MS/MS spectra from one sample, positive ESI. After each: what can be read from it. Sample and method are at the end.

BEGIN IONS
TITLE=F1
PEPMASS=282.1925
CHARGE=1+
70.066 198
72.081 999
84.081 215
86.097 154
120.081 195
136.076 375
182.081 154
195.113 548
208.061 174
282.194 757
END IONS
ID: Small ions: 120.081 C8H10N+, 86.097 C5H12N+, 84.081 C5H10N+, 72.081 C4H10N+, 70.066 C4H8N+. No confident formula. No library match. It comes off at 41 s.

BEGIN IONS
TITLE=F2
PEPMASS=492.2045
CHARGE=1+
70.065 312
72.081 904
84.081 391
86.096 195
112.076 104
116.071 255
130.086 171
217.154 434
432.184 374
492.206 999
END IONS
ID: Mass differences fit C2H4O2 to 432.184. Small ions: 116.071 C5H10NO2+, 86.096 C5H12N+, 84.081 C5H10N+, 72.081 C4H10N+, 70.065 C4H8N+. No confident formula. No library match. It comes off at 30 s.

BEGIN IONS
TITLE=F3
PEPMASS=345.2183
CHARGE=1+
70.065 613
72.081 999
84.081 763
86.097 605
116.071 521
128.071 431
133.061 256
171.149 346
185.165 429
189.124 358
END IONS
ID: Small ions: 116.071 C5H10NO2+, 86.097 C5H12N+, 84.081 C5H10N+, 72.081 C4H10N+, 70.065 C4H8N+. Candidate ion formulas, none certain: C20H29N2O3+, score 0.18. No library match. It comes off at 32 s.

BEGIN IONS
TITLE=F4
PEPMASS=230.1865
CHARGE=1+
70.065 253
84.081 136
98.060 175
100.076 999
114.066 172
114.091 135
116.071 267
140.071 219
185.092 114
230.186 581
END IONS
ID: Ion formula probably C11H24N3O2+. It comes off at 23 s.
Peak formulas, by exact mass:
- m/z 70.065 C4H8N+
- m/z 84.081 C5H10N+
- m/z 98.060 C5H8NO+
- m/z 100.076 C5H10NO+
- m/z 114.066 C4H8N3O+
- m/z 114.091 C6H12NO+
- m/z 116.071 C5H10NO2+
- m/z 230.186 C11H24N3O2+ precursor

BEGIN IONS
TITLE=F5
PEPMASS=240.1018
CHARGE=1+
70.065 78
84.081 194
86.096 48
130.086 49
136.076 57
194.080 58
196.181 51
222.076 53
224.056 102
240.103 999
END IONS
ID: Small ions: 86.096 C5H12N+, 84.081 C5H10N+, 70.065 C4H8N+. No confident formula. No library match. It comes off at 33 s.

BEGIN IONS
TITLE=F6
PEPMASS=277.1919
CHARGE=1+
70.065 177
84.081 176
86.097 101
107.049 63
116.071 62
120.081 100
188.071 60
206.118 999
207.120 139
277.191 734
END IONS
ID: Ion formula probably C16H25N2O2+. It comes off at 65 s.
Peak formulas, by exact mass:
- m/z 70.065 C4H8N+
- m/z 84.081 C5H10N+
- m/z 86.097 C5H12N+
- m/z 107.049 C7H7O+
- m/z 116.071 C5H10NO2+
- m/z 120.081 C8H10N+
- m/z 206.118 C12H16NO2+ (C4H9N lost)
- m/z 277.191 C16H25N2O2+ precursor

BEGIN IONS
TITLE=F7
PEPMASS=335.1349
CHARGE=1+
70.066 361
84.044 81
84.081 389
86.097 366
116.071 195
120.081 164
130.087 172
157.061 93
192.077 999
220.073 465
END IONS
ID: Small ions: 120.081 C8H10N+, 116.071 C5H10NO2+, 86.097 C5H12N+, 84.081 C5H10N+, 84.044 C4H6NO+, 70.066 C4H8N+. Candidate ion formulas, none certain: C15H19N4O5+, score 0.26. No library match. It comes off at 46 s.

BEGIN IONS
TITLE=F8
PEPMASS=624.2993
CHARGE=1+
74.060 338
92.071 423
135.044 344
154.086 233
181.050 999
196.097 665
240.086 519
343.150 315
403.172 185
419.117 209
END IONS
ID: Small ions: 92.071 C3H10NO2+, 74.060 C3H8NO+. No confident formula. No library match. It comes off at 27 s.

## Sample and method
Sample origin: Mus musculus
Acquired on: Q Exactive
Study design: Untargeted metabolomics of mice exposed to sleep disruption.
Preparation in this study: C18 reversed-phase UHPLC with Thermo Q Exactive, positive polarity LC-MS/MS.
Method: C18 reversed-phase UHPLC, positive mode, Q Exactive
Strain: C57BL/6N
Treatment: sleep disruption (group not specified)
Data set: ONR MouseStudy
MassIVE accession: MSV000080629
